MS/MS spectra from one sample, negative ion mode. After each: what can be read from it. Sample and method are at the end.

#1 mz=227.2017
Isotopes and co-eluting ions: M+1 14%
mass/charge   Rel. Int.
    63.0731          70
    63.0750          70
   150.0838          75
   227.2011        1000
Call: Tentative composition C14H27O2-. It comes off at 136 s. Collision energy 35.

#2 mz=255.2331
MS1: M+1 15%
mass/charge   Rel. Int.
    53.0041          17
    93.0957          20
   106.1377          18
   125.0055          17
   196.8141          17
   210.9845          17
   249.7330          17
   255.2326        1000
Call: Tentative composition C16H31O2-. Possibly formed in the source. It comes off at 133 s. Collision energy 35.

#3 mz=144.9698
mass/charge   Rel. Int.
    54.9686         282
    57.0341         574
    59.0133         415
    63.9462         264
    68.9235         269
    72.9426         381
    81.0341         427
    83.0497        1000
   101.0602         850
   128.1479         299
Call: Reads as inorganic or metal-containing ion. A better scan would help confirm this. Estimated probability 0.78. The spectrum may be mixed. It comes off at 132 s. Collision energy 35.

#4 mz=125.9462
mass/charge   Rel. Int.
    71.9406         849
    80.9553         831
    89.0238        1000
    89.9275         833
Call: Reads as inorganic or metal-containing ion. Estimated probability 0.65. It comes off at 137 s. Collision energy 35.

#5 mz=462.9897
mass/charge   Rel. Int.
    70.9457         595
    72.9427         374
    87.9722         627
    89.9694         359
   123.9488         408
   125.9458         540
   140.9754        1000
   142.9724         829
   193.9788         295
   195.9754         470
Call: Reads as inorganic or metal-containing ion. Estimated probability 0.80. It comes off at 136 s. Collision energy 35.

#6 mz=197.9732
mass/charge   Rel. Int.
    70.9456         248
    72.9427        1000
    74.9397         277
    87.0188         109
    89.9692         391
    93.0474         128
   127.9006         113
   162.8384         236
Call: Reads as inorganic or metal-containing ion. Estimated probability 0.80. It comes off at 134 s. Collision energy 35.

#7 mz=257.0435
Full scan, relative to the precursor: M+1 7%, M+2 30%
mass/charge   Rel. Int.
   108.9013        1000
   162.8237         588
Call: Reads as inorganic or metal-containing ion. A better scan would help confirm this. Estimated probability 0.78. It comes off at 134 s. Collision energy 35.

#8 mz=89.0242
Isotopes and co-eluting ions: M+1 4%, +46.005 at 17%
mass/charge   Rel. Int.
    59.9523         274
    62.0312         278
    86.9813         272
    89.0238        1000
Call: Tentative composition C3H5O3-. A better scan would help confirm this. It comes off at 134 s. Collision energy 35.

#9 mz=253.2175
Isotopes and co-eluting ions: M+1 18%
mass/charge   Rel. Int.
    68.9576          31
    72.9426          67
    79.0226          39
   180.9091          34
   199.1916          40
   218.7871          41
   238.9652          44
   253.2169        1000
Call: Tentative composition C16H29O2-. It comes off at 137 s. Collision energy 35.

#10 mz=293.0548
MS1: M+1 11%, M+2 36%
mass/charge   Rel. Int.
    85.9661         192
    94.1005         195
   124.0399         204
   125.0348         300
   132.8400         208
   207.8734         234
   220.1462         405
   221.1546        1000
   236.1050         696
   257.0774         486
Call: Composition C10H14ClN2O6-; not identified further. Some main peaks are unassigned, so the spectrum may be mixed. It comes off at 132 s. Collision energy 35.

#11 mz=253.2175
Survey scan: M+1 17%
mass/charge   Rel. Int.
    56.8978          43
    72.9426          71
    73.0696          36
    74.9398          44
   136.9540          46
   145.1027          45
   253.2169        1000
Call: Tentative composition C16H29O2-. It comes off at 132 s. Collision energy 35.

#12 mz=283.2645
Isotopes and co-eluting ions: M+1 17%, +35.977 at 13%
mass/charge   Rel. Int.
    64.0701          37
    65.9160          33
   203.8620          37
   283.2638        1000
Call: Tentative composition C18H35O2-. It comes off at 134 s. Collision energy 35.

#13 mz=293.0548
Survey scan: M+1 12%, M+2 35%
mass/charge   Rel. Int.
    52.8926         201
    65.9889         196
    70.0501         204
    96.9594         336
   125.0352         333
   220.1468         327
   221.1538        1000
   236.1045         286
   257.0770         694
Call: Composition C10H14ClN2O6-; not identified further. A better scan would help confirm this. Some main peaks are unassigned, so the spectrum may be mixed. It comes off at 137 s. Collision energy 35.

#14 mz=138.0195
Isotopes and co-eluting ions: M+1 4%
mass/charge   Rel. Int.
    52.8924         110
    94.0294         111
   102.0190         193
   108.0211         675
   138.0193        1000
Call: Ion C6H4NO3-, likely [M-H]- of C6H5NO3; structure open. It comes off at 134 s. Collision energy 35.

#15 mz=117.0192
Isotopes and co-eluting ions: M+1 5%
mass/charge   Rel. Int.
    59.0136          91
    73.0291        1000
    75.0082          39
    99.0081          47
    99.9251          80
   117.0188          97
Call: Tentatively Succinic acid, O=C(O)CCC(=O)O (C4H6O4, [M-H]-). Estimated probability 0.63. It comes off at 133 s. Collision energy 35.
Chance of each structure for C4H6O4 [M-H]-: Succinic acid, O=C(O)CCC(=O)O: 63%; not listed: 37%
Peak formulas, by exact mass: 117.0188 C4H5O4- (precursor); 99.0081 C4H3O3-; 73.0291 C3H5O2-; 59.0136 C2H3O2-

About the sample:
Organism or sample type: Vibrio cholerae
MS platform: Thermo Fusion Orbitrap
Method: hilic neg
Material: bacterial cells
Strain: N16961 background
Sample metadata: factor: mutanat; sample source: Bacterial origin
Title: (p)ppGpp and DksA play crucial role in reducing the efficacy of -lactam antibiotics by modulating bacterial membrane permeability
